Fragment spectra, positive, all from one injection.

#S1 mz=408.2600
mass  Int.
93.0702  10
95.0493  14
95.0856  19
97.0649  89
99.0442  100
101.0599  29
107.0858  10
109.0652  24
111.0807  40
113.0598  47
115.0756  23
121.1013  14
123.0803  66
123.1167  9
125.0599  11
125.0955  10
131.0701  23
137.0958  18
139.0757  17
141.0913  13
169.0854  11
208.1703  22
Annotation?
Best ion formula, uncertain: C19H38NO8+. Estimated probability 0.77. Retention time: 278 s.
Peaks: 208.1703 C13H22NO+; 169.0854 C9H13O3+; 141.0913 C8H13O2+; 139.0757 C8H11O2+; 137.0958 C9H13O+; 131.0701 C6H11O3+; 125.0955 C8H13O+; 125.0599 C7H9O2+; 123.1167 C9H15+; 123.0803 C8H11O+; 121.1013 C9H13+; 115.0756 C6H11O2+; 113.0598 C6H9O2+; 111.0807 C7H11O+; 109.0652 C7H9O+; 107.0858 C8H11+; 101.0599 C5H9O2+; 99.0442 C5H7O2+; 97.0649 C6H9O+; 95.0856 C7H11+; 95.0493 C6H7O+; 93.0702 C7H9+

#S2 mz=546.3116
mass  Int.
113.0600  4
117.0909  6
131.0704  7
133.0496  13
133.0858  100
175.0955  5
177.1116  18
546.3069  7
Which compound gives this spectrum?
C23H48NO13+; most likely C23H44O13 as [M+NH4]+. No structure assigned. Estimated probability 0.83. Retention time: 279 s.
Peaks: 546.3069 C23H48NO13+ precursor; 177.1116 C8H17O4+; 175.0955 C8H15O4+; 133.0858 C6H13O3+; 133.0496 C5H9O4+; 131.0704 C6H11O3+; 117.0909 C6H13O2+; 113.0600 C6H9O2+
Structure candidates for C23H44O13 [M+NH4]+, most likely first: C=COCCOCCOCCOCCOCCOCCOCCOCCOCCOCCOC(=O)O (in silico), p=9%; O=CCOCCOCCOCCOCCOCCOCCOCCOCCOCCOCCC(=O)O, p=4%; CC(=O)OCCOCCOCCOCCOCCOCCOCCOCCOCCOCCC(=O)O, p=3%; C=COC(=O)OCCOCCOCCOCCOCCOCCOCCOCCOCCOCCO (in silico), p=3%; none of these, p=81%

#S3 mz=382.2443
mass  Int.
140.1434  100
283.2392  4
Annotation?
Low-mass fragments fit 140.1434 C9H18N+. Retention time: 281 s.

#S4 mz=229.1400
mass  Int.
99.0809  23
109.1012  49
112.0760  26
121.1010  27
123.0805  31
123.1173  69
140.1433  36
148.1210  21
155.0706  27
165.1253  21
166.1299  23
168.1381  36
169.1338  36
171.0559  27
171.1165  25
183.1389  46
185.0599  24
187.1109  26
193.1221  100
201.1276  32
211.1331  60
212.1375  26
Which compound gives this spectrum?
Precursor loses CH2O2 + H2O to 165.1253. Retention time: 282 s.

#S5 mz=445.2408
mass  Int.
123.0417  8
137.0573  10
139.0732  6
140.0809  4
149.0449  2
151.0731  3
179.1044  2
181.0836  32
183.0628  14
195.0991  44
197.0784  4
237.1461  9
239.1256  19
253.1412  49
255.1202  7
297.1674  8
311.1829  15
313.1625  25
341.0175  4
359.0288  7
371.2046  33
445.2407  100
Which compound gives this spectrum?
Best ion formula, uncertain: C20H38NaO9+. Estimated probability 0.69. Retention time: 282 s.
Peaks: 445.2407 C20H38NaO9+ precursor; 313.1625 C14H26NaO6+ (loss of C6H12O3); 311.1829 C15H28NaO5+ (loss of C5H10O4); 297.1674 C14H26NaO5+ (loss of C6H12O4); 255.1202 C11H20NaO5+ (loss of C9H18O4); 253.1412 C12H22NaO4+ (loss of C8H16O5); 239.1256 C11H20NaO4+; 237.1461 C12H22NaO3+; 197.0784 C8H14NaO4+; 195.0991 C9H16NaO3+; 183.0628 C7H12NaO4+; 181.0836 C8H14NaO3+; 179.1044 C9H16NaO2+; 151.0731 C7H12NaO2+; 149.0449 C5H9O5+; 139.0732 C6H12NaO2+; 137.0573 C6H10NaO2+; 123.0417 C5H8NaO2+

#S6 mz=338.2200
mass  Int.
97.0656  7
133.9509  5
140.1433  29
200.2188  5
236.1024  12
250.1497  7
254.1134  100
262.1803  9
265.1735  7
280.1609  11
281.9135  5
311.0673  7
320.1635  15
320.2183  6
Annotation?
Low-mass fragments fit 140.1433 C9H18N+, 97.0656 C6H9O+. Retention time: 283 s.

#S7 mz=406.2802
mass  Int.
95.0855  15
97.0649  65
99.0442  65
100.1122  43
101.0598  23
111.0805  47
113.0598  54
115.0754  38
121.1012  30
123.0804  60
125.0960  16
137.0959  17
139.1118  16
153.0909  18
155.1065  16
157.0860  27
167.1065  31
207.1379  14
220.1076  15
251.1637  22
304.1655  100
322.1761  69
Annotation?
Low-mass fragments fit 121.1012 C9H13+, 100.1122 C6H14N+, 95.0855 C7H11+. Formula candidates: C20H40NO7+ (score 0.20, explains 81%). Retention time: 286 s.

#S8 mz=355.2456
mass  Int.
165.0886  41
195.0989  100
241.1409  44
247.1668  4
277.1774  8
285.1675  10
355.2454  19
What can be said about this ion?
Formula candidates: C18H36NaO5+ (score 0.08, explains 92%). Retention time: 287 s.

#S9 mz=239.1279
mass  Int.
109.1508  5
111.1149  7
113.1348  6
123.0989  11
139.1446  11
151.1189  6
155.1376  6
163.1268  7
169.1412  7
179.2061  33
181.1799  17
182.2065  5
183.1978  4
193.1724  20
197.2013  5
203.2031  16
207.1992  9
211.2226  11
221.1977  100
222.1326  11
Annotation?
Ion formula C13H19O4+; adduct and structure open. A better scan would help confirm this. Much of the strong signal is not assigned to this ion. Retention time: 288 s.

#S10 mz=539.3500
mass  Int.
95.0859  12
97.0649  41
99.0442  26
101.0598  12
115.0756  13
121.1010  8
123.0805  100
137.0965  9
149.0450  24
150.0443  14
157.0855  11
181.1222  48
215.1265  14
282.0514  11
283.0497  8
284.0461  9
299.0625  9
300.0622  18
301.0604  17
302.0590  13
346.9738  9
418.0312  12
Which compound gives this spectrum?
Low-mass fragments fit 121.1010 C9H13+, 95.0859 C7H11+. Formula candidates: C30H52O6P+ (score 0.09, explains 75%). Retention time: 288 s.

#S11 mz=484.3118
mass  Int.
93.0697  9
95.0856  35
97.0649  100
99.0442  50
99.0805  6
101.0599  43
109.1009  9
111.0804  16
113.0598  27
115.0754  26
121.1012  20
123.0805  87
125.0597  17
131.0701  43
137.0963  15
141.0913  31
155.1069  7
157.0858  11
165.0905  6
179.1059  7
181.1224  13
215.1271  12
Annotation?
C22H46NO10+; most likely C22H42O10 as [M+NH4]+. No structure assigned. Estimated probability 0.73. Retention time: 289 s.
Peaks: 215.1271 C11H19O4+; 181.1224 C11H17O2+; 179.1059 C11H15O2+; 165.0905 C10H13O2+; 157.0858 C8H13O3+; 155.1069 C9H15O2+; 141.0913 C8H13O2+; 137.0963 C9H13O+; 131.0701 C6H11O3+; 125.0597 C7H9O2+; 123.0805 C8H11O+; 121.1012 C9H13+; 115.0754 C6H11O2+; 113.0598 C6H9O2+; 111.0804 C7H11O+; 109.1009 C8H13+; 101.0599 C5H9O2+; 99.0805 C6H11O+; 99.0442 C5H7O2+; 97.0649 C6H9O+; 95.0856 C7H11+; 93.0697 C7H9+

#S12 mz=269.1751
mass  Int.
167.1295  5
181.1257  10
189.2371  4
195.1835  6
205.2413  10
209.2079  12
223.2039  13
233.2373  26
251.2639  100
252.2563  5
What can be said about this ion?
Ion formula C15H25O4+; adduct and structure open. A better scan would help confirm this. Much of the strong signal is not assigned to this ion. Retention time: 296 s.

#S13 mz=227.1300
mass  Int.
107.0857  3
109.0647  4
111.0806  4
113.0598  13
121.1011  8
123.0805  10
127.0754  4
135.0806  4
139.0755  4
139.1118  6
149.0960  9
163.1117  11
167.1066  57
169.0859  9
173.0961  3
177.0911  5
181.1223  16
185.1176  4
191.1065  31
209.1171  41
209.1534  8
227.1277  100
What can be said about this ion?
C12H19O4+; most likely C12H18O4 as [M+H]+. No structure assigned. Estimated probability 0.75. Retention time: 301 s.
Peaks: 227.1277 C12H19O4+ precursor; 209.1171 C12H17O3+ (loss of H2O); 191.1065 C12H15O2+ (loss of 2 H2O); 185.1176 C10H17O3+ (loss of C2H2O); 181.1223 C11H17O2+ (loss of CH2O2); 177.0911 C11H13O2+ (loss of CH6O2); 173.0961 C12H13O+ (loss of 3 H2O); 169.0859 C9H13O3+ (loss of C3H6O); 167.1066 C10H15O2+ (loss of C2H4O2); 163.1117 C11H15O+ (loss of CH2O2 + H2O); 149.0960 C10H13O+ (loss of C2H6O3); 139.1118 C9H15O+ (loss of C3H4O3); 139.0755 C8H11O2+ (loss of C4H8O2); 135.0806 C9H11O+ (loss of C3H8O3); 127.0754 C7H11O2+ (loss of C5H8O2); 123.0805 C8H11O+ (loss of C4H8O3); 121.1011 C9H13+ (loss of C3H6O4); 113.0598 C6H9O2+ (loss of C6H10O2); 111.0806 C7H11O+ (loss of C5H8O3); 109.0647 C7H9O+ (loss of C5H10O3); 107.0857 C8H11+ (loss of C4H8O4)

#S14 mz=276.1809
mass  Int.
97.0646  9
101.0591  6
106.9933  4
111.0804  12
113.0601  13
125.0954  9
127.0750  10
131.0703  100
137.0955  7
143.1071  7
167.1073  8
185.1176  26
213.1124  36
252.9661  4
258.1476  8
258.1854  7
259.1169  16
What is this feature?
Precursor loses C3H9NO2 to 185.1176. Formula candidates: C13H26NO5+ (score 0.76, explains 80%). Assuming C13H26NO5+: peaks explained: 213.1124 C11H17O4+, 185.1176 C10H17O3+, 167.1073 C10H15O2+, 143.1071 C8H15O2+, 137.0955 C9H13O+, 131.0703 C6H11O3+, 127.0750 C7H11O2+, 125.0954 C8H13O+, 113.0601 C6H9O2+, 111.0804 C7H11O+, 101.0591 C5H9O2+, 97.0646 C6H9O+. Retention time: 303 s.

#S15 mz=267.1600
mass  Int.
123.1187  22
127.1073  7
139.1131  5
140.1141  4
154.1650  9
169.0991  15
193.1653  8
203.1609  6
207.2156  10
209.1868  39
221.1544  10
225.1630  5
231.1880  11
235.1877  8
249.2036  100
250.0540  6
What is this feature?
Ion formula C15H23O4+; adduct and structure open. A better scan would help confirm this. Much of the strong signal is not assigned to this ion. Retention time: 309 s.

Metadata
Organism: Homo sapiens
MS platform: LTQ Orbitrap Velos
Preparation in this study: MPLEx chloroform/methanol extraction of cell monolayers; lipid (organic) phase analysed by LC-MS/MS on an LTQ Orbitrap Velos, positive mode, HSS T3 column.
This injection: material: primary human airway epithelial cells; method: lipidomics LC-MS/MS positive mode, HSS T3 column, LTQ Orbitrap Velos; treatment: mock infection; time: 12 h
Dataset: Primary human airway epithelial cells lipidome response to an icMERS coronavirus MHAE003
